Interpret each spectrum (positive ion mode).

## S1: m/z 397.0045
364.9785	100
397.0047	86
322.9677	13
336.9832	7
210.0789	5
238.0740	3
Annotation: Mass differences fit CH4O to 364.9785. Formula: undetermined. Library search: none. RT 291 s.

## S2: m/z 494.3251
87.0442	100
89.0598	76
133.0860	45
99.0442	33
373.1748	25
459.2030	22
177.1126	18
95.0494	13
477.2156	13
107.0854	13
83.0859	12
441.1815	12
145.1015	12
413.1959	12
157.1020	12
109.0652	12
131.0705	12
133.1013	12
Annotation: Low-mass fragments fit 145.1015 C11H13+, 133.1013 C10H13+, 133.0860 C6H13O3+, 131.0705 C6H11O3+, 109.0652 C7H9O+, 107.0854 C8H11+, 99.0442 C5H7O2+, 95.0494 C6H7O+, 89.0598 C4H9O2+, 87.0442 C4H7O2+, 83.0859 C6H11+. Tentative formulas, best first: C24H49NO7P+ (78% of fragment height). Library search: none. RT 430 s.

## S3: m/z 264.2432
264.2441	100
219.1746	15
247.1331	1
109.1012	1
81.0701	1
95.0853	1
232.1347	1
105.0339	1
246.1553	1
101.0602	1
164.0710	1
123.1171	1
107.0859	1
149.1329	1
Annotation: Low-mass fragments fit 109.1012 C8H13+, 95.0853 C7H11+, 81.0701 C6H9+. Formula: undetermined. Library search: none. RT 474 s.

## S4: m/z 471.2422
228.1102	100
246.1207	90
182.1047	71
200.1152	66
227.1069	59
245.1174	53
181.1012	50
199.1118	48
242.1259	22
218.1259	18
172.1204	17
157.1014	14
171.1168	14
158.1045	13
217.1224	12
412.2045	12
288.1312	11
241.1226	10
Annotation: Best ion formula, uncertain: C23H36NO9+. What was isolated is the M+1 isotope of that ion. RT 522 s.

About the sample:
Source given for the study: environmental samples
Instrument: Q Exactive
Study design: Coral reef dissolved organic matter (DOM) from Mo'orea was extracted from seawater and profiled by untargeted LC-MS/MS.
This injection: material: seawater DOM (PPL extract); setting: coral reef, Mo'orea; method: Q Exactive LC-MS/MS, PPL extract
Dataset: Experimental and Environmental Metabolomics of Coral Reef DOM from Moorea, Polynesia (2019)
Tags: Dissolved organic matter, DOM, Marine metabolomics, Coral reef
